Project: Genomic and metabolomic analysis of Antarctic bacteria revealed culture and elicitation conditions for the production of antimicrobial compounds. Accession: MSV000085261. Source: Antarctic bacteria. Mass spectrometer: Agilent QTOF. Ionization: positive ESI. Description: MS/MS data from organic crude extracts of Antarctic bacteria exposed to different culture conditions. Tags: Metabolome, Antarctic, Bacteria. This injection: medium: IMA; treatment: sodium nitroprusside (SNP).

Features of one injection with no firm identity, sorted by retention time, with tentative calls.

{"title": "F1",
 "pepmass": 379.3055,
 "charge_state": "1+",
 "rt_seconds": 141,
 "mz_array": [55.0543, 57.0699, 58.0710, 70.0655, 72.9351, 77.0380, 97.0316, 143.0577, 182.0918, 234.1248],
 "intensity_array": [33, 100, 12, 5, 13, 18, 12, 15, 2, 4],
 "assignment": ["C4H7+", "C4H9+", "", "", "", "C6H5+", "", "", "", ""]}
Tentative composition C20H43O6+. This ion alone may not settle the call.

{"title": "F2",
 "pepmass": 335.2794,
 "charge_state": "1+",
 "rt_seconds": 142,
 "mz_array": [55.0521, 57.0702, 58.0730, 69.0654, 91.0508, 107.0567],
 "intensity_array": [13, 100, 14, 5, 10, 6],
 "assignment": ["", "C4H9+", "", "", "", ""]}
Likely formula C18H38O5 ([M+H]+, ion C18H39O5+). Class: Organooxygen compounds. This scan alone may not settle the call.
Ranked candidates for C18H38O5 [M+H]+: 2-[2-[2-(2-decoxyethoxy)ethoxy]ethoxy]ethanol, CCCCCCCCCCOCCOCCOCCOCCO: 42%; 2-[2-[2-[2-(3-methylnonoxy)ethoxy]ethoxy]ethoxy]ethanol, CCCCCCC(C)CCOCCOCCOCCOCCO: 5%; not listed: 53%

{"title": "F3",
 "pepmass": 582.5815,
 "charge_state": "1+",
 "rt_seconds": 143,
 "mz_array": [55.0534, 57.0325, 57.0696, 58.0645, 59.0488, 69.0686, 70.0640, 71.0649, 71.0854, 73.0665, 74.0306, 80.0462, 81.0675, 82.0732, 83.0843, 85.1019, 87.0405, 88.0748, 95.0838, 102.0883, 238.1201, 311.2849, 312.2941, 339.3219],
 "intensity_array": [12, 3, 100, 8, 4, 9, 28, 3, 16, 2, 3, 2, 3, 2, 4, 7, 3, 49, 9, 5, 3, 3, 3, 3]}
Ranked ion formulas (unconfirmed): C37H76NO3+ (score 0.74, explains 82%). Top candidate: [M+H]+ of C37H75NO3. Assuming C37H76NO3+: main product ions: 95.0838 C7H11+, 88.0748 C4H10NO+, 85.1019 C6H13+, 71.0854 C5H11+, 70.0640 C4H8N+, 69.0686 C5H9+, 58.0645 C3H8N+, 57.0696 C4H9+, 55.0534 C4H7+.
